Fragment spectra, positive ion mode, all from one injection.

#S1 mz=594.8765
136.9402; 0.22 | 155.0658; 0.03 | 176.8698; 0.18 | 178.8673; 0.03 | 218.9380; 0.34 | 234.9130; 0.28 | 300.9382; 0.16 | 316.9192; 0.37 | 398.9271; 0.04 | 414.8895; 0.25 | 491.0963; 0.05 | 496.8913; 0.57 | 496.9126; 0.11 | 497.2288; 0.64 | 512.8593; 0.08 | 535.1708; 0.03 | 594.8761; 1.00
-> Reads as inorganic or metal-containing ion. RT 26 s.

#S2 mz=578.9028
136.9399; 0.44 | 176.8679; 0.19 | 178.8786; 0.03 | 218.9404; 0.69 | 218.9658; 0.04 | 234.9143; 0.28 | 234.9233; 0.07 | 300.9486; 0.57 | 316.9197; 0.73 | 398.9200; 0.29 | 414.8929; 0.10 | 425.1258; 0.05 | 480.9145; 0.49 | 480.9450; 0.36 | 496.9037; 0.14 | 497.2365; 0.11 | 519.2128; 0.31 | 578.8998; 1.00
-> Reads as inorganic or metal-containing ion. RT 25 s.

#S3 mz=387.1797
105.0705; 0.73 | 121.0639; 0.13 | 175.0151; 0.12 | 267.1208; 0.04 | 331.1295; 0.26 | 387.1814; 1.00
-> C22H27O6+; most likely C22H26O6 as [M+H]+. No structure assigned. A better scan would help confirm this. RT 37 s.
Possible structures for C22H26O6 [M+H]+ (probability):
  0.41 Cc1ccc(C2OC3COC(c4ccc(C)cc4)OC3C(C(O)CO)O2)cc1
  0.04 Cc1ccc(C2OCC(C3OC(c4ccc(C)cc4)OC3C(O)CO)O2)cc1
  0.03 Cc1ccc(C2OCC(C(O)C(O)C3COC(c4ccc(C)cc4)O3)O2)cc1
  0.52 not listed
Fragment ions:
  387.1814 = precursor
  267.1208 = C14H19O5+ loss of C8H8O
  121.0639 = C8H9O+
  105.0705 = C8H9+

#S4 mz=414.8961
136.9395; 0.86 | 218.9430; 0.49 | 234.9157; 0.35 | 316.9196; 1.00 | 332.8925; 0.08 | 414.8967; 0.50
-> Reads as inorganic or metal-containing ion. RT 25 s.

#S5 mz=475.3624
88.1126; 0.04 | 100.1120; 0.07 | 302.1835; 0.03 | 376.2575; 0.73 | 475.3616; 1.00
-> Fragments with one fitting formula: 100.1120 C6H14N+, 88.1126 C5H14N+. No formula scored well. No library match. RT 33 s.

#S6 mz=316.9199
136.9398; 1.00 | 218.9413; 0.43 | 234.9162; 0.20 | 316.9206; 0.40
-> Likely salt cluster ion: C4H9O8PNaK2+. RT 24 s.

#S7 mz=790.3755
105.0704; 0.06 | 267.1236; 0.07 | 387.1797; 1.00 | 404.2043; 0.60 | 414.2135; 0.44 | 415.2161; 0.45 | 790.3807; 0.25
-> Best ion formula, uncertain: C44H56NO12+. This ion alone may not settle the call. RT 34 s.
Fragment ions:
  790.3807 = precursor
  415.2161 = C17H35O11+
  404.2043 = C22H30NO6+
  387.1797 = C22H27O6+
  105.0704 = C8H9+

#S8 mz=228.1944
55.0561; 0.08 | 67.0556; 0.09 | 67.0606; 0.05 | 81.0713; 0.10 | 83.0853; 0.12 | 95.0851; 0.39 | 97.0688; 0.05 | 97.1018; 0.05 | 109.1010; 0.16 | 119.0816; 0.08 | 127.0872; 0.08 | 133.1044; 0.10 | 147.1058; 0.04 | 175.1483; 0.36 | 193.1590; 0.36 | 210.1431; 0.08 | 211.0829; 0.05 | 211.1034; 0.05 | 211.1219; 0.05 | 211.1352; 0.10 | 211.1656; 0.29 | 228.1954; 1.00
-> Formula candidates: C13H26NO2+ (41% of fragment height). Top candidate: [M+H]+ of C13H25NO2. If C13H26NO2+: fragment formulas: 193.1590 C13H21O+, 175.1483 C13H19+, 109.1010 C8H13+, 97.1018 C7H13+, 95.0851 C7H11+, 83.0853 C6H11+. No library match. RT 32 s.

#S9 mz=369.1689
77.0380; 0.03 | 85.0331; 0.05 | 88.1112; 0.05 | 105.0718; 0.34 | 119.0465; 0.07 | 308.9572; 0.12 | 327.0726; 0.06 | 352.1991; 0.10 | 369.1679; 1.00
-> The ion is C22H25O5+. A better scan would help confirm this. RT 32 s.

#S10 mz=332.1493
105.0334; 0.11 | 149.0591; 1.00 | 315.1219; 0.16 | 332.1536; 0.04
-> [M+NH4]+ of C18H18O5, probably Diethylene glycol dibenzoate, O=C(OCCOCCOC(=O)c1ccccc1)c1ccccc1. Class: Benzene and substituted derivatives. RT 37 s.
Possible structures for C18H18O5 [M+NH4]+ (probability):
  0.87 Diethylene glycol dibenzoate, O=C(OCCOCCOC(=O)c1ccccc1)c1ccccc1
  0.13 not listed
Fragment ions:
  315.1219 = C18H19O5+ loss of NH3
  149.0591 = C9H9O2+ loss of C9H13NO3
  105.0334 = C7H5O+ benzoyl

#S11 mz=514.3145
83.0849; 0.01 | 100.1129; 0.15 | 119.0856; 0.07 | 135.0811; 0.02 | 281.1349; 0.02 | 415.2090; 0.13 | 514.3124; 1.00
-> Fragments with one fitting formula: 119.0856 C9H11+, 83.0849 C6H11+. No formula scored well. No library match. RT 36 s.

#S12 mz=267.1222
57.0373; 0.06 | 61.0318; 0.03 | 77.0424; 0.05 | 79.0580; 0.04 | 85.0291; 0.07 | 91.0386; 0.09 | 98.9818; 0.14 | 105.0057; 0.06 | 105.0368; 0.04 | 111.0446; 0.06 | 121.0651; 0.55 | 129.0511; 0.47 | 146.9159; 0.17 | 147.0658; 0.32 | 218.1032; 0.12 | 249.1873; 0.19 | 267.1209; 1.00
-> Best ion formula, uncertain: C14H19O5+. A better scan would help confirm this. RT 32 s.

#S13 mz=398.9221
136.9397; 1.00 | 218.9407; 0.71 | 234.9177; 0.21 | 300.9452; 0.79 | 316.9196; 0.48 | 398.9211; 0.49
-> Reads as inorganic or metal-containing ion. RT 25 s.

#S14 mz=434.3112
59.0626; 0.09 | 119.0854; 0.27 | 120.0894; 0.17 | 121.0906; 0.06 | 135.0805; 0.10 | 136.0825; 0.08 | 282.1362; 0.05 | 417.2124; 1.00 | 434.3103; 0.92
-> Fragments with one fitting formula: 135.0805 C9H11O+, 119.0854 C9H11+. No formula scored well. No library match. RT 35 s.

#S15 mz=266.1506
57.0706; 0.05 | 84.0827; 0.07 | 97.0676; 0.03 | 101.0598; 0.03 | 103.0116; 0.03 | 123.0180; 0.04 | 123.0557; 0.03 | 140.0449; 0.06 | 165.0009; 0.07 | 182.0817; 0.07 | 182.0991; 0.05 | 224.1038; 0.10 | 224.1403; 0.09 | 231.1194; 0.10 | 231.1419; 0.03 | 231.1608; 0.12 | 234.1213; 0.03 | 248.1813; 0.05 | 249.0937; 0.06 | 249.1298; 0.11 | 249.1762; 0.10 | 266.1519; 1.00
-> Best ion formula, uncertain: C13H25KNO2+. This ion alone may not settle the call. RT 30 s.

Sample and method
Sample origin: Homo sapiens
Sample: material: plasma
Study: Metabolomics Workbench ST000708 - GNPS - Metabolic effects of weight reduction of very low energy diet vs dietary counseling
